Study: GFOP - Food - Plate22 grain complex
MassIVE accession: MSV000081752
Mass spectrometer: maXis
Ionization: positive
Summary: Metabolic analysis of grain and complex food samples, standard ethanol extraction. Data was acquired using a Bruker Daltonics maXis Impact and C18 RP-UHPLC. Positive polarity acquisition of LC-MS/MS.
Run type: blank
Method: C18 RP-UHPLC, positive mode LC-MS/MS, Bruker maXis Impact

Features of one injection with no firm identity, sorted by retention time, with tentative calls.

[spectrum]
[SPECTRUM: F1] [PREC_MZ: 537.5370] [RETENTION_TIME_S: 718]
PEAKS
254.2445: 0.018
281.2967: 0.141 "C18H37N2+"
282.2793: 1.000 "C18H36NO+"
283.2834: 0.230
284.2822: 0.025
299.3054: 0.197 "C18H39N2O+"
300.3094: 0.061
310.3115: 0.018
535.3252: 0.017
537.5394: 0.029 "precursor"
-> Tentatively N-[2-(hexadecanoylamino)ethyl]hexadecanamide, CCCCCCCCCCCCCCCC(=O)NCCNC(=O)CCCCCCCCCCCCCCC or a related isomer (C34H68N2O2, [M+H]+).
Possible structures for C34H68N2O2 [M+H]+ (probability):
- 0.68 N-[2-(hexadecanoylamino)ethyl]hexadecanamide, CCCCCCCCCCCCCCCC(=O)NCCNC(=O)CCCCCCCCCCCCCCC
- 0.32 none of these

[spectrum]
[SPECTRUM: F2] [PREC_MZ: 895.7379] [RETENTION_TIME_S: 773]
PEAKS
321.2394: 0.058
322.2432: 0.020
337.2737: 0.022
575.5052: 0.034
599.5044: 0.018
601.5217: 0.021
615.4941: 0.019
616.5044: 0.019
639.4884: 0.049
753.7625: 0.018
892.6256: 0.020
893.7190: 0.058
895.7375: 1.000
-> Tentative composition C57H99O7+. This ion alone may not settle the call.

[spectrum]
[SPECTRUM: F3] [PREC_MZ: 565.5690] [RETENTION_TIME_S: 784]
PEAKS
281.2942: 0.142 "C18H37N2+"
282.2800: 1.000 "C18H36NO+"
283.2838: 0.188
299.3046: 0.255 "C18H39N2O+"
300.3070: 0.071
309.3257: 0.171 "C20H41N2+"
310.3104: 0.949 "C20H40NO+"
311.3132: 0.239
312.3195: 0.047
327.3365: 0.355 "C20H43N2O+"
328.3414: 0.043
563.3753: 0.056
565.5751: 0.069
-> Likely N-[2-(hexadecanoylamino)ethyl]octadecanamide, CCCCCCCCCCCCCCCCCC(=O)NCCNC(=O)CCCCCCCCCCCCCCC or a close isomer (C36H72N2O2, [M+H]+). Likely class: Fatty Acyls.
Possible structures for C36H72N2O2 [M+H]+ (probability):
- 0.73 N-[2-(hexadecanoylamino)ethyl]octadecanamide, CCCCCCCCCCCCCCCCCC(=O)NCCNC(=O)CCCCCCCCCCCCCCC
- 0.27 none of these

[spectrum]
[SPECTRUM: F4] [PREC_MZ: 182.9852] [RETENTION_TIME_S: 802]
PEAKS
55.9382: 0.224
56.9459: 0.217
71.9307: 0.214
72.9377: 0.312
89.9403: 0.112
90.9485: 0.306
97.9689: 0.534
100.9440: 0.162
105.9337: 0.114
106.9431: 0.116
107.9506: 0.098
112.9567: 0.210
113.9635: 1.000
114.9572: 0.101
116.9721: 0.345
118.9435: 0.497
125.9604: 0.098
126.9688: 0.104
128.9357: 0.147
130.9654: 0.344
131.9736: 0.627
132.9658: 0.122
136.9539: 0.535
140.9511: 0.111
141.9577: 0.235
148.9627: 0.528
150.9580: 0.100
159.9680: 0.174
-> Likely inorganic or metal-containing ion.
